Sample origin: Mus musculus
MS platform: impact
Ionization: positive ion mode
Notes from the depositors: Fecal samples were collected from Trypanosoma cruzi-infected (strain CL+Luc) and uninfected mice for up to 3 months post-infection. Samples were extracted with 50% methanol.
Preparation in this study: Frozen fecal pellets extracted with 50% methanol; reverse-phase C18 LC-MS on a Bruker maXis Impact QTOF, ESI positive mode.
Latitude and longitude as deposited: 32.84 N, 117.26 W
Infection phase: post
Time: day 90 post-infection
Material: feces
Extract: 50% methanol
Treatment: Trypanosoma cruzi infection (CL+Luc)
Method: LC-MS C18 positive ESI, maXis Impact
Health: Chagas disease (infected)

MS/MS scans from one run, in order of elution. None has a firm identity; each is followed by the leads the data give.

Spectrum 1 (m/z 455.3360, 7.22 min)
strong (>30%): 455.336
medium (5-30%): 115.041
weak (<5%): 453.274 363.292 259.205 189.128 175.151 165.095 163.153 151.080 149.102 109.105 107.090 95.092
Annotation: Ion formula probably C24H48NaO6+. A better scan would help confirm this.

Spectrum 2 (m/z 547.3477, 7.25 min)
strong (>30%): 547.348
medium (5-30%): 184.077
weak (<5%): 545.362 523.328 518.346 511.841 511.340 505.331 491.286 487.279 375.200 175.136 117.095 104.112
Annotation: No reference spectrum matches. Formula: undetermined. Mass differences fit C4H8 to 491.286.

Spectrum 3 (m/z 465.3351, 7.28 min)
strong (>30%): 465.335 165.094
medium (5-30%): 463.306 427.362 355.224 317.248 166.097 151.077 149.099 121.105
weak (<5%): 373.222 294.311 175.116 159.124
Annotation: The ion is C29H46NaO3+. Another ion of the same compound would help confirm this.

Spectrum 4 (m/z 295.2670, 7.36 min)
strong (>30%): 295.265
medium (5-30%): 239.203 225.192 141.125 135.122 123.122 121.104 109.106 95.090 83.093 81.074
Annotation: Ion formula probably C19H35O2+. A better scan would help confirm this.

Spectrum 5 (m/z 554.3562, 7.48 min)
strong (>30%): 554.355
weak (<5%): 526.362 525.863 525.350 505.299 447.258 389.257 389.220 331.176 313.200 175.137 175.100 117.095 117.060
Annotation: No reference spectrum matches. Formula: undetermined. Mass differences fit CO to 526.362.

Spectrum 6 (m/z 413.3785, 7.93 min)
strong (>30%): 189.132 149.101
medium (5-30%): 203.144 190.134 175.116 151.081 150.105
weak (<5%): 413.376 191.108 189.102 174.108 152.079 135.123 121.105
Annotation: Ion formula probably C29H49O+. A better scan would help confirm this. Some main peaks are unassigned, so the spectrum may be mixed.

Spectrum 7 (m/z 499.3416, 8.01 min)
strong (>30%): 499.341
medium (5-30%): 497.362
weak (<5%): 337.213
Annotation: Ion formula probably C29H48NaO5+. A better scan would help confirm this.

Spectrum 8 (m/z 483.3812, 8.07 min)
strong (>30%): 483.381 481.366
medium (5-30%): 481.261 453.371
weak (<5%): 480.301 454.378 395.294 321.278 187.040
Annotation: Ion formula probably C30H52NaO3+. A better scan would help confirm this.

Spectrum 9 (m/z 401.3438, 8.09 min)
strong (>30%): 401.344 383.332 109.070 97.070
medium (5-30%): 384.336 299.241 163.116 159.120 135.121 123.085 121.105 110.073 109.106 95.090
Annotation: Likely formula C27H44O2 ([M+H]+, ion C27H45O2+). Some main peaks are unassigned, so the spectrum may be mixed.

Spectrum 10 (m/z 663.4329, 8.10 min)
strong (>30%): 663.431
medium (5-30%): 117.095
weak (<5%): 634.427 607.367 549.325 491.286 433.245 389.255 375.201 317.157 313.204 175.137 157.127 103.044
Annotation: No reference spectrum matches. Formula: undetermined. Mass differences fit C4H8 to 607.367.

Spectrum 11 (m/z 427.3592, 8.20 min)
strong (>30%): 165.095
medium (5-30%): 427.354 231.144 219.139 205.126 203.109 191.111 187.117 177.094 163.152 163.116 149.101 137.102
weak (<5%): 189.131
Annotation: Ion formula probably C29H47O2+. A better scan would help confirm this. Some main peaks are unassigned, so the spectrum may be mixed.

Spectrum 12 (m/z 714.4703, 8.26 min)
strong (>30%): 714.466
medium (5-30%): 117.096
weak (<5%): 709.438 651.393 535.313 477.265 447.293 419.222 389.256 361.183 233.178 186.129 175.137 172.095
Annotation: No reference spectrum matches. Formula: undetermined.

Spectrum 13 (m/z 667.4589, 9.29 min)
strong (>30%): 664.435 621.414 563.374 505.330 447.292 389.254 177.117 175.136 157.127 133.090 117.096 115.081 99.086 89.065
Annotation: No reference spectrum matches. Formula: undetermined. Mass differences fit C2H6O to 621.414.

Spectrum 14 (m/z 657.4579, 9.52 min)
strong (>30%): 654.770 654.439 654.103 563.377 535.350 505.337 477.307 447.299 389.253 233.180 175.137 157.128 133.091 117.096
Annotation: Ion formula probably C34H66NaO10+. This spectrum alone may not be enough to confirm it. Some main peaks are unassigned, so the spectrum may be mixed.

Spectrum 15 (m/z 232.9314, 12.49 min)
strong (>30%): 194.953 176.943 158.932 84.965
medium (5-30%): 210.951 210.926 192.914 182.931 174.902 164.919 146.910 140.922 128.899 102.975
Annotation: Likely inorganic or metal-containing ion.
